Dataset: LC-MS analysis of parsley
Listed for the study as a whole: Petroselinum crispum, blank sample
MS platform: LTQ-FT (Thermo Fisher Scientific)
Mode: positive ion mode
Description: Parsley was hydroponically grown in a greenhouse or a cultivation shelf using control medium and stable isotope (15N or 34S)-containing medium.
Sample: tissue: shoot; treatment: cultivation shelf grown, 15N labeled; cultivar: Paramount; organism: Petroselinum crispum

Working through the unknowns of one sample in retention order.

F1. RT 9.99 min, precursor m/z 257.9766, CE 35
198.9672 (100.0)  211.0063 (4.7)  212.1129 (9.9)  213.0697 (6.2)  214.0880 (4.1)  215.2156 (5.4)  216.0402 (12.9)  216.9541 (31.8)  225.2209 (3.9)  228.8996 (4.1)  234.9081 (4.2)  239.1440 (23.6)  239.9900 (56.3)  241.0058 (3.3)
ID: Likely inorganic or metal-containing ion. This scan alone may not settle the call. Estimated probability 0.78.

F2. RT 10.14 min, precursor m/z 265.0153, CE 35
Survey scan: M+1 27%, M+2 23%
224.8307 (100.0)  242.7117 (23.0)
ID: Likely inorganic or metal-containing ion. This scan alone may not settle the call. Estimated probability 0.78.

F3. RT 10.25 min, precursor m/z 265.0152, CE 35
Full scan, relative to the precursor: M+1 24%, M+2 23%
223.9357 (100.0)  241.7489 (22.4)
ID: Likely inorganic or metal-containing ion. This scan alone may not settle the call. Estimated probability 0.78.

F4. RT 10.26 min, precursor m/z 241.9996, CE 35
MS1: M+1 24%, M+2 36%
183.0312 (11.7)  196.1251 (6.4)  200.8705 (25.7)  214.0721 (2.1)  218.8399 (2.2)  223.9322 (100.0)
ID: Likely inorganic or metal-containing ion. Estimated probability 0.65.

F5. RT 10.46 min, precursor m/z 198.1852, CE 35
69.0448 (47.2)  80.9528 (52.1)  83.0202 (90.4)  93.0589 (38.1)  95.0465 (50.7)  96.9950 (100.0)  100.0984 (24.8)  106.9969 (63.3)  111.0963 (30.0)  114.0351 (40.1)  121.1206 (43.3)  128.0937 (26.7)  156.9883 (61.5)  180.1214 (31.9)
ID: Best ion formula, uncertain: C12H24NO+. Much of the strong signal is not assigned to this ion.

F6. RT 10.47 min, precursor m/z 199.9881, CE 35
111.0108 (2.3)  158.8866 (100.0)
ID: Likely inorganic or metal-containing ion. This scan alone may not settle the call. Estimated probability 0.76.

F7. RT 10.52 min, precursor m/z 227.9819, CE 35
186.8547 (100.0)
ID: Likely inorganic or metal-containing ion. This scan alone may not settle the call. Estimated probability 0.78.

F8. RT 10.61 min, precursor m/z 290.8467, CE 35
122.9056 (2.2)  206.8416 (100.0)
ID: Likely inorganic or metal-containing ion. This scan alone may not settle the call. Estimated probability 0.78.

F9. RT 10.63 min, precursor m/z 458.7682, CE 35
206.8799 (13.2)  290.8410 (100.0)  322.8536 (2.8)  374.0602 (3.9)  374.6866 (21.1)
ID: Likely inorganic or metal-containing ion. Estimated probability 0.65.

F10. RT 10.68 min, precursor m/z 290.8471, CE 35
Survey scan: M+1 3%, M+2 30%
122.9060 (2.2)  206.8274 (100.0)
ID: Likely inorganic or metal-containing ion. This scan alone may not settle the call. Estimated probability 0.78.

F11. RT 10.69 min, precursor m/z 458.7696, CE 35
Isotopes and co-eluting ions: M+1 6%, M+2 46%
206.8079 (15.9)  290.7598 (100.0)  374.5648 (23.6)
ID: Likely inorganic or metal-containing ion. This scan alone may not settle the call. Estimated probability 0.78.

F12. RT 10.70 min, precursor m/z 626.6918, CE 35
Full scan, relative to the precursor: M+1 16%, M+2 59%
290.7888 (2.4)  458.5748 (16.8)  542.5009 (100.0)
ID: Likely inorganic or metal-containing ion. This scan alone may not settle the call. Estimated probability 0.78.

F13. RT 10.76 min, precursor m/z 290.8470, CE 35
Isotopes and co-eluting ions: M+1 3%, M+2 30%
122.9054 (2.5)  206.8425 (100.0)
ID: Likely inorganic or metal-containing ion. This scan alone may not settle the call. Estimated probability 0.78.

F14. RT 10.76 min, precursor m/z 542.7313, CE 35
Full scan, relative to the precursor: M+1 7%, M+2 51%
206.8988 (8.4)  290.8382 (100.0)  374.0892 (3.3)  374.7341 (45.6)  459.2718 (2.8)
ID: Likely inorganic or metal-containing ion. Estimated probability 0.65.

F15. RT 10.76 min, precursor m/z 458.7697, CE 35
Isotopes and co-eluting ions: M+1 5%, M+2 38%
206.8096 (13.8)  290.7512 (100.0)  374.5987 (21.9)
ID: Likely inorganic or metal-containing ion. Estimated probability 0.80.

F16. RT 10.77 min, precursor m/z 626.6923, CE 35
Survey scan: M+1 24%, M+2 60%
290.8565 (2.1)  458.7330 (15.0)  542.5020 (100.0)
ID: Likely inorganic or metal-containing ion. Estimated probability 0.80.

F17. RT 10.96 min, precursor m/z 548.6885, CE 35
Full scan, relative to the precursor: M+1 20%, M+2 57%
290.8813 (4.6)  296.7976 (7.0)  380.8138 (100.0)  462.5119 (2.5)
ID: Likely inorganic or metal-containing ion. Estimated probability 0.65.

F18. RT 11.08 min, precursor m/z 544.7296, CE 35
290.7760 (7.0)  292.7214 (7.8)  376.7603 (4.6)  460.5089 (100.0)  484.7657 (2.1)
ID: Likely inorganic or metal-containing ion. Estimated probability 0.65.

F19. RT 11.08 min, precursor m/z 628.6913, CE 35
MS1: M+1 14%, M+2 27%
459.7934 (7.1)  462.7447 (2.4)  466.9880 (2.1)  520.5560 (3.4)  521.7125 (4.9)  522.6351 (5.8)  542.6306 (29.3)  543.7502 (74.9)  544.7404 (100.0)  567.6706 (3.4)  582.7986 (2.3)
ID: Likely inorganic or metal-containing ion. Estimated probability 0.65.

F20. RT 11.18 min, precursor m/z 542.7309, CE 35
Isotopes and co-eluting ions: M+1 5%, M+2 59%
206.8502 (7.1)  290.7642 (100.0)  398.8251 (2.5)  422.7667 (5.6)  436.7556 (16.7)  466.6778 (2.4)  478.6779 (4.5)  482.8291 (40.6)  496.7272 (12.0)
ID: Likely inorganic or metal-containing ion. Estimated probability 0.65.

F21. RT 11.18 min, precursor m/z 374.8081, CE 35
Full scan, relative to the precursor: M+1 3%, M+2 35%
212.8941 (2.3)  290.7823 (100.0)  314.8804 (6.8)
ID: Likely inorganic or metal-containing ion. Estimated probability 0.65.

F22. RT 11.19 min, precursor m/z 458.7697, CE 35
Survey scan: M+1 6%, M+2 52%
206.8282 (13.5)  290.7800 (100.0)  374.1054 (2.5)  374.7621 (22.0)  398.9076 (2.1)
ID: Likely inorganic or metal-containing ion. Estimated probability 0.65.

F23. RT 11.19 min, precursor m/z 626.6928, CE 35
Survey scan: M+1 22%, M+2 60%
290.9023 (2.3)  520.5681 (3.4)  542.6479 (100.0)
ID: Likely inorganic or metal-containing ion. Estimated probability 0.65.

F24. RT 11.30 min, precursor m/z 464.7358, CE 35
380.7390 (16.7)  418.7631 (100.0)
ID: Likely inorganic or metal-containing ion. This scan alone may not settle the call. Estimated probability 0.78.

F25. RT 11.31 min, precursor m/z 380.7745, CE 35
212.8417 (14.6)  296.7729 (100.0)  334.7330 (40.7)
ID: Likely inorganic or metal-containing ion. This scan alone may not settle the call. Estimated probability 0.78.

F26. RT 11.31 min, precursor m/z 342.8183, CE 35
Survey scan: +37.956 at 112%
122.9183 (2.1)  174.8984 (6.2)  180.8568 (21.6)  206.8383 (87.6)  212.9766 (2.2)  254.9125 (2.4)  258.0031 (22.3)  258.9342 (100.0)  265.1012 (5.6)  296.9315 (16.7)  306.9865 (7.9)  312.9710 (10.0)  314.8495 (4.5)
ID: Likely inorganic or metal-containing ion. Estimated probability 0.65.

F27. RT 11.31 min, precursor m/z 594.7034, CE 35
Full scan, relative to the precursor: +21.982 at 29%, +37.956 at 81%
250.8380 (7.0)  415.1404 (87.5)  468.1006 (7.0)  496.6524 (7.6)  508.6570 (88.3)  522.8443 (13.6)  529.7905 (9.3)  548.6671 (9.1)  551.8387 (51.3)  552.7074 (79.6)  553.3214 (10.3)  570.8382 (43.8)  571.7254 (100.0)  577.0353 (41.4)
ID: Likely inorganic or metal-containing ion. Estimated probability 0.65.

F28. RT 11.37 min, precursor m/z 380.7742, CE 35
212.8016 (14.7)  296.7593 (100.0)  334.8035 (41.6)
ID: Likely inorganic or metal-containing ion. This scan alone may not settle the call. Estimated probability 0.78.

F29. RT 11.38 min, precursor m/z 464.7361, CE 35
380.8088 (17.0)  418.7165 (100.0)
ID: Likely inorganic or metal-containing ion. Estimated probability 0.80.
